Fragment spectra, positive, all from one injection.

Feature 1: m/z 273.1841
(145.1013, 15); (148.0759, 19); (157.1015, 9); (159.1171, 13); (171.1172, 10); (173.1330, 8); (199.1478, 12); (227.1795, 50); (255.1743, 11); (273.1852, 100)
Losses from the precursor: H2O to 255.1743, CH2O2 to 227.1795. Small ions: 173.1330 C13H17+, 171.1172 C13H15+, 159.1171 C12H15+, 157.1015 C12H13+, 145.1013 C11H13+. No confident formula. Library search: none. Retention 3.5 min.

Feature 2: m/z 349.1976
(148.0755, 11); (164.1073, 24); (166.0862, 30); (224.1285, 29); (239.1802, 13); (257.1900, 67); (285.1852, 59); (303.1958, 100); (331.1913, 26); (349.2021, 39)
No confident formula. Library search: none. Retention 3.5 min.

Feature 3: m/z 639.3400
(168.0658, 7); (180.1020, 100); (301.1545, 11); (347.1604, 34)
C34H47N4O8+; most likely C34H46N4O8 as [M+H]+. No structure assigned. Retention 3.8 min.

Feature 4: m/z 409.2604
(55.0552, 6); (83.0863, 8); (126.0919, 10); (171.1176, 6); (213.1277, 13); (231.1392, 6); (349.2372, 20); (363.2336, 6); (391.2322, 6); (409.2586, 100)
Small ions: 171.1176 C13H15+, 126.0919 C7H12NO+. No confident formula. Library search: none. Retention 3.5 min.

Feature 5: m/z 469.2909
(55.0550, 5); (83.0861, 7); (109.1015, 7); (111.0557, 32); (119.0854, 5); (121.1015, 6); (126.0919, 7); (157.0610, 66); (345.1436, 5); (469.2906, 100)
Small ions: 157.0610 C6H9N2O3+, 126.0919 C7H12NO+, 121.1015 C9H13+, 119.0854 C9H11+, 111.0557 C5H7N2O+, 109.1015 C8H13+, 83.0861 C6H11+. No confident formula. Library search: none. Retention 3.6 min.

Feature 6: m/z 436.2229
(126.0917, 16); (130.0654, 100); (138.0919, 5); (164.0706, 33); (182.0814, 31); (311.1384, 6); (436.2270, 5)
Tentative composition C25H30N3O4+. Retention 3.6 min.

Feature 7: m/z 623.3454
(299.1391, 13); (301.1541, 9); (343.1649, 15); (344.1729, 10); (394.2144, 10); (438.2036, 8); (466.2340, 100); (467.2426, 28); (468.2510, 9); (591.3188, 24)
Tentative composition C34H47N4O7+. Retention 3.3 min.

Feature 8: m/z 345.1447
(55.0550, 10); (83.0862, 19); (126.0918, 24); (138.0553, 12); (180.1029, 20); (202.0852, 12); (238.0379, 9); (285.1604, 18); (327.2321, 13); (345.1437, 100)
C18H21N2O5+; most likely C18H20N2O5 as [M+H]+. No structure assigned. This scan alone may not settle the call. Retention 3.6 min.

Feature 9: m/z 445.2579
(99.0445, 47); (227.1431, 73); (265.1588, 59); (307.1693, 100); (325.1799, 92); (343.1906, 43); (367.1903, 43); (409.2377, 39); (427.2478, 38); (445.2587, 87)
Losses from the precursor: H2O to 427.2478, 2 H2O to 409.2377. Tentative composition C26H37O6+. Retention 3.4 min.

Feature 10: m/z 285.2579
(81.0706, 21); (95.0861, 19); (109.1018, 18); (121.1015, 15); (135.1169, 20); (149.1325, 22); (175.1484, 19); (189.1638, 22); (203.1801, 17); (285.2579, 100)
[M+H-2H2O]+ of C21H36O2; best candidate, uncertain: pregnanediol, CC(O)C1CCC2C3CCC4CC(O)CCC4(C)C3CCC12C. Retention 5.0 min.
Chance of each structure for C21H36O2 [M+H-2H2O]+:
  pregnanediol, CC(O)C1CCC2C3CCC4CC(O)CCC4(C)C3CCC12C 0.52
  something else 0.48

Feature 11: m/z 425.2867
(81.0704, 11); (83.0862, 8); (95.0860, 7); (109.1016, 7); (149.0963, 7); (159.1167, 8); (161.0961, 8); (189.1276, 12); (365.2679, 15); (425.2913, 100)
Small ions: 159.1167 C12H15+, 149.0963 C10H13O+, 109.1016 C8H13+, 95.0860 C7H11+, 83.0862 C6H11+, 81.0704 C6H9+. No confident formula. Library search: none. Retention 4.0 min.

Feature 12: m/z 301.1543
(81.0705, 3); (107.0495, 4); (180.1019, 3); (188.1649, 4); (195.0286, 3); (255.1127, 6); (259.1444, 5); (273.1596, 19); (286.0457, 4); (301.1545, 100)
Losses from the precursor: CO to 273.1596, C2H2O to 259.1444, C2H6O to 255.1127. Tentative composition C17H21N2O3+. May be an in-source fragment. Retention 3.9 min.

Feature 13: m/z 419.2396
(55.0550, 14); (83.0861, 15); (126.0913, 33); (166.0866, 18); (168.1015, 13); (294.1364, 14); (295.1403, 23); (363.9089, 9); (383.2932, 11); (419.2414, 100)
Small ions: 126.0913 C7H12NO+, 83.0861 C6H11+. Tentative formulas, best first: C19H35N2O8+ (49% of fragment height). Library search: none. Retention 3.9 min.

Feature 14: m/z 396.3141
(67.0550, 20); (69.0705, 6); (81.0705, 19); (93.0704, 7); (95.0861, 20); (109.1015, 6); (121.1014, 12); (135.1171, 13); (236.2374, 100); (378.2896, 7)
Small ions: 135.1171 C10H15+, 121.1014 C9H13+, 109.1015 C8H13+, 95.0861 C7H11+, 93.0704 C7H9+, 81.0705 C6H9+, 69.0705 C5H9+. No confident formula. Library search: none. Retention 4.6 min.

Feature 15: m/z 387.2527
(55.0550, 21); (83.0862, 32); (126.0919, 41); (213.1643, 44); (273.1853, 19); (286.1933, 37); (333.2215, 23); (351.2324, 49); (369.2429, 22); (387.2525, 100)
Losses from the precursor: H2O to 369.2429, 2 H2O to 351.2324, 3 H2O to 333.2215. Small ions: 126.0919 C7H12NO+, 83.0862 C6H11+. No confident formula. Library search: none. Retention 3.6 min.

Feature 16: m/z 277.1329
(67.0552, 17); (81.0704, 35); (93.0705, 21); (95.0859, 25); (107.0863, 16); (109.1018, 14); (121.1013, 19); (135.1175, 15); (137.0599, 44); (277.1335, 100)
Small ions: 135.1175 C10H15+, 121.1013 C9H13+, 109.1018 C8H13+, 107.0863 C8H11+, 95.0859 C7H11+, 93.0705 C7H9+, 81.0704 C6H9+. Tentative formulas, best first: C10H21N4O3S+ (63% of fragment height). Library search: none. Retention 5.0 min.

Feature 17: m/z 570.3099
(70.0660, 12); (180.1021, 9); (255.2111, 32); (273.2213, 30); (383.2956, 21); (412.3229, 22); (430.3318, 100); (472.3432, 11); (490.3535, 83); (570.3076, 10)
Losses from the precursor: SO3 to 490.3535. C29H48NO8S+; most likely C29H47NO8S as [M+H]+. No structure assigned. Class: Steroids and steroid derivatives. Retention 4.1 min.

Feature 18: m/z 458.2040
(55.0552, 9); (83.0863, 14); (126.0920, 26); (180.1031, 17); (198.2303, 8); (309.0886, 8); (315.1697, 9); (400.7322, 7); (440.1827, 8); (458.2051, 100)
Tentative composition C25H29N3NaO4+. Class: Indoles and derivatives. This ion alone may not settle the call. Retention 3.8 min.

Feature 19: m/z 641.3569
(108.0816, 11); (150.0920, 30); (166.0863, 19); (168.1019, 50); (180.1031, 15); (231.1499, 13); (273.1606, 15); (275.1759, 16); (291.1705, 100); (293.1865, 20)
Small ions: 150.0920 C9H12NO+, 108.0816 C7H10N+. No confident formula. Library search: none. Retention 3.8 min.

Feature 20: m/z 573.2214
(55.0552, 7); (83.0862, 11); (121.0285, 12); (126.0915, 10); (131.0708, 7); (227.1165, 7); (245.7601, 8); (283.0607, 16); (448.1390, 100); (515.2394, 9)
Small ions: 131.0708 C6H11O3+, 126.0915 C7H12NO+, 83.0862 C6H11+. Tentative formulas, best first: C27H38KN2O9+ (61% of fragment height); C30H34N2NaO8+ (55% of fragment height). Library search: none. Retention 4.3 min.

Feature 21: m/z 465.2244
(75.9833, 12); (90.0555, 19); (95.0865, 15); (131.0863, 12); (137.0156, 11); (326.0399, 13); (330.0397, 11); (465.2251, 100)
Ion formula C26H34NaO6+; adduct and structure open. This ion alone may not settle the call. Retention 4.2 min.

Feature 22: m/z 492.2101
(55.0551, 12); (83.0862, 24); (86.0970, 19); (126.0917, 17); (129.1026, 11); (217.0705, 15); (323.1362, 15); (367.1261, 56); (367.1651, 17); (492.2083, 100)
Small ions: 129.1026 C6H13N2O+, 126.0917 C7H12NO+, 86.0970 C5H12N+, 83.0862 C6H11+. Commonly read as 86.0970 (leucine or isoleucine immonium), though other structures fit. Tentative formulas, best first: C25H31N3NaO6+ (71% of fragment height). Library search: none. Retention 3.5 min.

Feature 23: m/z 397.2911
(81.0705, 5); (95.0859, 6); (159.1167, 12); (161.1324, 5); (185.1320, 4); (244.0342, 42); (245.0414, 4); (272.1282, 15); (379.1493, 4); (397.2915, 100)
Small ions: 161.1324 C12H17+, 159.1167 C12H15+, 95.0859 C7H11+, 81.0705 C6H9+. No confident formula. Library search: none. Retention 4.3 min.

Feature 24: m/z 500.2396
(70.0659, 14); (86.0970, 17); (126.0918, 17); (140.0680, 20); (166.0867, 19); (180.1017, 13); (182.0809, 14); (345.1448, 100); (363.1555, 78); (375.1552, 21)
Tentative composition C26H34N3O7+. Retention 3.6 min.

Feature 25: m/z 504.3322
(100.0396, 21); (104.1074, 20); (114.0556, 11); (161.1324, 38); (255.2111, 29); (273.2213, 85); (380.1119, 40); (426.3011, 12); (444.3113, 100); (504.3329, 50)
Losses from the precursor: C2H4O2 to 444.3113. C29H46NO6+; most likely C29H45NO6 as [M+H]+. No structure assigned. Retention 3.9 min.
Chance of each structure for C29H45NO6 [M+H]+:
  CC(=O)OC1CC(C(=O)O)CNC12OC1CC3C4CCC5CC(O)CCC5(C)C4CCC3(C)C1C2C (in silico) 0.11
  something else 0.89

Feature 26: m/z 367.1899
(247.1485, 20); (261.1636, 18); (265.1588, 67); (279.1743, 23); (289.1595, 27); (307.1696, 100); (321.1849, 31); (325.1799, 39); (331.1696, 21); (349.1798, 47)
Losses from the precursor: H2O to 349.1798, C2H2O to 325.1799, CH2O2 to 321.1849, C2H4O2 to 307.1696. Tentative formulas, best first: C23H27O4+ (89% of fragment height); C15H31N2O6S+ (93% of fragment height). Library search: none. Retention 3.4 min.

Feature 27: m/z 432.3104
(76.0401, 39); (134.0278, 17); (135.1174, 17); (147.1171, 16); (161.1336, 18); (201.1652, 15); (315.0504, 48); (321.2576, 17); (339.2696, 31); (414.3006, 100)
Losses from the precursor: H2O to 414.3006. [M+H-H2O]+ of C26H43NO5; probably glycodeoxycholic acid, CC(CCC(=O)NCC(=O)O)C1CCC2C3CCC4CC(O)CCC4(C)C3CC(O)C12C or a near isomer. Class: Steroids and steroid derivatives. Retention 4.1 min.
Chance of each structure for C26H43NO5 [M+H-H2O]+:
  glycodeoxycholic acid, CC(CCC(=O)NCC(=O)O)C1CCC2C3CCC4CC(O)CCC4(C)C3CC(O)C12C 0.48
  Glycoursodeoxycholic acid, CC(CCC(=O)NCC(=O)O)C1CCC2C3C(O)CC4CC(O)CCC4(C)C3CCC12C 0.08
  Glycohyodeoxycholic acid, CC(CCC(=O)NCC(=O)O)C1CCC2C3CC(O)C4CC(O)CCC4(C)C3CCC12C 0.05
  something else 0.39

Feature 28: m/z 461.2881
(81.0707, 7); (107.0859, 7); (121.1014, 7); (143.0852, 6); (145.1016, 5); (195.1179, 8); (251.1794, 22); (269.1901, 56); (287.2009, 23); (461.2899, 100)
C27H41O6+; most likely C27H40O6 as [M+H]+. No structure assigned. Retention 4.4 min.

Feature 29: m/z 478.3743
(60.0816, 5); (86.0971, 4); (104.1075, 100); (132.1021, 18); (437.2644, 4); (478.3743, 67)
Small ions: 132.1021 C6H14NO2+, 104.1075 C5H14NO+. Commonly read as 104.1075 (choline), though other structures fit. Tentative formulas, best first: C25H52NO7+ (61% of fragment height). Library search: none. Retention 4.9 min.

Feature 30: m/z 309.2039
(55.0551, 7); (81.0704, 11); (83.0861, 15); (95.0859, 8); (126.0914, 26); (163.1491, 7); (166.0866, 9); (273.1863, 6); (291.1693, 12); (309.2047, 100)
Small ions: 95.0859 C7H11+, 83.0861 C6H11+, 81.0704 C6H9+. No confident formula. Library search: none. Retention 4.1 min.

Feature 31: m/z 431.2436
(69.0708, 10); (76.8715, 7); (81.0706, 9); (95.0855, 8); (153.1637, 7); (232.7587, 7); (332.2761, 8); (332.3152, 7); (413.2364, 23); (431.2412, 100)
Small ions: 153.1637 C11H21+, 95.0855 C7H11+, 81.0706 C6H9+. No confident formula. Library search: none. Retention 5.0 min.

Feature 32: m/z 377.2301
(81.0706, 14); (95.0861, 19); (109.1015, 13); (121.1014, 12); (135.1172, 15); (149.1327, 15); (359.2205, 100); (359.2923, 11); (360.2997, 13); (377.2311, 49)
Losses from the precursor: H2O to 359.2205. C20H34NaO5+; most likely C20H34O5 as [M+Na]+. No structure assigned. Retention 4.2 min.

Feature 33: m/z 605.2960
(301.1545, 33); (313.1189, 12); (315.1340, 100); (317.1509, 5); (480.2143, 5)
C33H41N4O7+; most likely C33H40N4O7 as [M+H]+. No structure assigned. Class: Tetrapyrroles and derivatives. Retention 3.5 min.

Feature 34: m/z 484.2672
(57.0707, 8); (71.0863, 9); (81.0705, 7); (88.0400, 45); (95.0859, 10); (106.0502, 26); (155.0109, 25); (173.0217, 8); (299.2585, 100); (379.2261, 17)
Tentatively the lipid LPS 15:0 (C21H42NO9P, [M+H]+). Retention 4.8 min.

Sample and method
Sample origin: Homo sapiens
Acquired on: Q Exactive
Clinical group: rheumatoid arthritis
Method: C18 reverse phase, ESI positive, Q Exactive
Time: visit T2
Extract: methanol-water (1:1)
Treatment: anti-inflammatory diet
Material: feces
Title: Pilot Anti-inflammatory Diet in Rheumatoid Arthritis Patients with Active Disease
